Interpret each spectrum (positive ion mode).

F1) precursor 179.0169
(81.9848 75)
(101.0025 1000) <C2H6NaOS+>
(102.0075 66)
(108.9895 46)
(140.0093 123)
(154.9829 53)
(159.0010 111)
Ion formula probably C4H12NaO2S2+. A better scan would help confirm this. (p = 0.65). Eluted at 0.8 min.

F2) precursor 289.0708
(105.0226 66)
(123.0431 250) <C7H7O2+>
(137.0229 449) <C7H5O3+>
(138.0265 76)
(141.0698 140) <C11H9+>
(169.0653 277) <C12H9O+>
(179.0338 109) <C9H7O4+>
(197.0582 193) <C13H9O2+>
(215.0712 1000) <C13H11O3+>
(243.0661 265) <C14H11O4+>
[M+H]+ of C15H12O6; a weak lead is Fustin, O=C1c2ccc(O)cc2OC(c2ccc(O)c(O)c2)C1O or something close to it. (p = 0.66). Eluted at 2.0 min.
Possible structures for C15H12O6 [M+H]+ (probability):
Fustin, O=C1c2ccc(O)cc2OC(c2ccc(O)c(O)c2)C1O, p=0.25
something else, p=0.75

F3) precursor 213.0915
(77.0386 83) <C6H5+>
(79.0532 78) <C6H7+>
(91.0548 187) <C7H7+>
(95.0078 399)
(95.0491 84) <C6H7O+>
(104.0194 113)
(105.0435 83)
(107.0498 1000) <C7H7O+>
(108.0543 161)
(213.0941 76)
Ion formula probably C14H13O2+. (p = 0.67). Eluted at 2.2 min.

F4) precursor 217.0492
(89.0387 136) <C7H5+>
(90.0444 180)
(118.0417 180)
(146.0375 211)
(161.0603 443) <C10H9O2+>
(174.0320 949)
(175.0325 160)
(189.0542 107) <C11H9O3+>
(202.0261 970)
(217.0508 1000) <C12H9O4+ (precursor)>
[M+H]+ of C12H8O4; probably Bergapten, COc1c2ccoc2cc2oc(=O)ccc12 or a near isomer. Likely class: Coumarins and derivatives. (p = 0.71). Eluted at 2.8 min.
Possible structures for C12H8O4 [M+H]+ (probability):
Bergapten, COc1c2ccoc2cc2oc(=O)ccc12, p=0.44
methoxsalen, COc1c2occc2cc2ccc(=O)oc12, p=0.06
4-methoxyfuro[2,3-f]chromen-7-one, COc1cc2oc(=O)ccc2c2occc12, p=0.06
something else, p=0.44

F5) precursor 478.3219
(95.0882 22)
(405.2269 44)
(407.2338 25)
(420.2861 29)
(434.2643 222) <C30H32N3+>
(435.2555 51)
(436.2640 31)
(448.2845 49)
(449.2762 26)
(478.3236 1000) <C33H40N3+ (precursor)>
C33H40N3+; most likely C33H39N3 as [M+H]+. No structure assigned. (p = 0.73). Eluted at 4.1 min.
Possible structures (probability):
CCN=C1C=CC(=C(c2ccc(N(CC)CC)cc2)c2ccc(N(CC)CC)cc2)c2ccccc21 as [M+H]+, p=0.44
cascade blue, CCNc1cc(C(=C2C=CC(=[N+](CC)CC)C=C2)c2ccc(N(CC)CC)cc2)cc2ccccc12 as [M]+, p=0.13
something else, p=0.43

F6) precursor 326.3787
(184.2115 25)
(186.2232 135) <C12H28N+>
(187.2248 11)
(286.3120 17)
(326.3817 1000) <C22H48N+ (precursor)>
[M]+ of C22H48N; a weak lead is Didecyl-dimethylammonium, CCCCCCCCCC[N+](C)(C)CCCCCCCCCC or something close to it. Likely class: Organonitrogen compounds. (p = 0.68). Eluted at 4.1 min.
Possible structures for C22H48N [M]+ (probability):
Didecyl-dimethylammonium, CCCCCCCCCC[N+](C)(C)CCCCCCCCCC, p=0.68
something else, p=0.32

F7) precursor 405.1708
(81.9974 106)
(147.0443 277) <C9H7O2+>
(213.0558 208) <C13H9O3+>
(303.0967 83)
(331.0980 162) <C21H15O4+>
(333.0825 158)
(334.0817 88)
(349.1089 1000) <C21H17O5+>
(350.1138 347)
(405.1725 165) <C25H25O5+ (precursor)>
[M+H]+ of C25H24O5; a weak lead is osajin, CC(C)=CCc1c2c(c3occ(-c4ccc(O)cc4)c(=O)c3c1O)C=CC(C)(C)O2 or something close to it. (p = 0.54). Eluted at 4.5 min.
Possible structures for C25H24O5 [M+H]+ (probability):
osajin, CC(C)=CCc1c2c(c3occ(-c4ccc(O)cc4)c(=O)c3c1O)C=CC(C)(C)O2, p=0.23
Isoosajin, CC1(C)C=Cc2c(c3c(c4c(=O)c(-c5ccc(O)cc5)coc24)OC(C)(C)CC3)O1, p=0.06
Warangalone, CC(C)=CCc1c2c(c(O)c3c(=O)c(-c4ccc(O)cc4)coc13)C=CC(C)(C)O2, p=0.06
Laxifolin, CC(C)=CCc1c2c(c3oc(-c4ccc(O)cc4)cc(=O)c3c1O)C=CC(C)(C)O2, p=0.03
something else, p=0.62

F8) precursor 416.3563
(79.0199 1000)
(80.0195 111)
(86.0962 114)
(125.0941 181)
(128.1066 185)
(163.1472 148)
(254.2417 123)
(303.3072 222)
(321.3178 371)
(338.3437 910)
Ion formula probably C27H46NO2+. A better scan would help confirm this. Eluted at 5.3 min.

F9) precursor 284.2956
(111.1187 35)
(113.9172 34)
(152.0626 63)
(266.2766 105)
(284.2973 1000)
Ion formula probably C18H38NO+. Eluted at 5.3 min.

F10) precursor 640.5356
(89.0625 1000)
(133.0869 610)
(177.1113 382)
(221.1393 150)
(265.1659 124) <C12H25O6+>
(371.2157 141)
(385.3668 233)
(623.5090 395) <C34H71O9+>
(624.5209 139)
(640.5414 620) <C34H74NO9+ (precursor)>
Ion formula probably C34H74NO9+. (p = 0.76). Eluted at 5.4 min.

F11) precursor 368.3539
(147.1160 94) <C11H15+>
(269.2738 152)
(282.3172 1000) <C19H40N+>
(283.3191 280)
(302.8861 63)
(304.8751 77)
(308.3328 93) <C21H42N+>
(326.3421 362) <C21H44NO+>
(327.3418 71)
(368.3574 463)
C23H46NO2+; most likely C23H45NO2 as [M+H]+. No structure assigned. (p = 0.73). Eluted at 5.7 min.

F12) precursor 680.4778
(327.0795 223)
(383.1418 363) <C22H24O4P+>
(439.2046 422) <C26H32O4P+>
(495.2687 830) <C30H40O4P+>
(496.2730 237)
(551.3336 380) <C34H48O4P+>
(607.3958 642) <C38H56O4P+>
(608.4007 202)
(663.4603 1000) <C42H64O4P+>
(664.4612 350)
Likely Tris(2,4-di-tert-butylphenyl)phosphate, CC(C)(C)c1ccc(OP(=O)(Oc2ccc(C(C)(C)C)cc2C(C)(C)C)Oc2ccc(C(C)(C)C)cc2C(C)(C)C)c(C(C)(C)C)c1 (C42H63O4P, [M+NH4]+). (p = 0.85). Eluted at 6.9 min.
Possible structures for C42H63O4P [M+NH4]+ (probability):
Tris(2,4-di-tert-butylphenyl)phosphate, CC(C)(C)c1ccc(OP(=O)(Oc2ccc(C(C)(C)C)cc2C(C)(C)C)Oc2ccc(C(C)(C)C)cc2C(C)(C)C)c(C(C)(C)C)c1, p=0.85
something else, p=0.15

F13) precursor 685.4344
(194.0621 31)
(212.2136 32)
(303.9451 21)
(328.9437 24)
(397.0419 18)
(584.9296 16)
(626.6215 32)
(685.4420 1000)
Ion formula probably C42H63NaO4P+. This ion alone may not settle the call. Eluted at 6.9 min.

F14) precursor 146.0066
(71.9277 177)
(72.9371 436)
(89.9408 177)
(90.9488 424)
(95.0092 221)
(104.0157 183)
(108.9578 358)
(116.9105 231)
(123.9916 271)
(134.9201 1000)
Likely inorganic or metal-containing ion. A better scan would help confirm this. (p = 0.67). Eluted at 7.9 min.

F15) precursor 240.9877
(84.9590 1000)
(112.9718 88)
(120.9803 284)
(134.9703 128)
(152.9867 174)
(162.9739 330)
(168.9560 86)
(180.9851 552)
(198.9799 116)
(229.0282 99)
Likely inorganic or metal-containing ion. (p = 0.80). Eluted at 7.9 min.

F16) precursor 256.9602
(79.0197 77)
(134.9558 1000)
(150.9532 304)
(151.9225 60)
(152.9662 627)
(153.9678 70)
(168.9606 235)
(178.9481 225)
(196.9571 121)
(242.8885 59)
Likely inorganic or metal-containing ion. (p = 0.80). Eluted at 7.9 min.

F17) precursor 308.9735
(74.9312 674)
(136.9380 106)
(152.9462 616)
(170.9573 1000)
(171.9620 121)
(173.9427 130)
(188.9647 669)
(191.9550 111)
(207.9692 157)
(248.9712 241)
Likely inorganic or metal-containing ion. (p = 0.80). Eluted at 8.0 min.

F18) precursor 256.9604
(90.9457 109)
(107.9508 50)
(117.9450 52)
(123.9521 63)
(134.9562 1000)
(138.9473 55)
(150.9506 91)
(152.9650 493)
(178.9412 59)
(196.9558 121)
Likely inorganic or metal-containing ion. (p = 0.80). Eluted at 8.0 min.

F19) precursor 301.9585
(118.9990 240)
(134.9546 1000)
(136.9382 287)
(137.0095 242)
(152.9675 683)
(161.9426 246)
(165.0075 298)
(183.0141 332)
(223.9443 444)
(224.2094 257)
Likely inorganic or metal-containing ion. A better scan would help confirm this. (p = 0.74). Eluted at 8.0 min.

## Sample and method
Acquired on: Maxis II HD Bruker q-TOF
Sample metadata: material: cyclohexane-1,2,3,4,5,6-hexol; run type: standard
Project: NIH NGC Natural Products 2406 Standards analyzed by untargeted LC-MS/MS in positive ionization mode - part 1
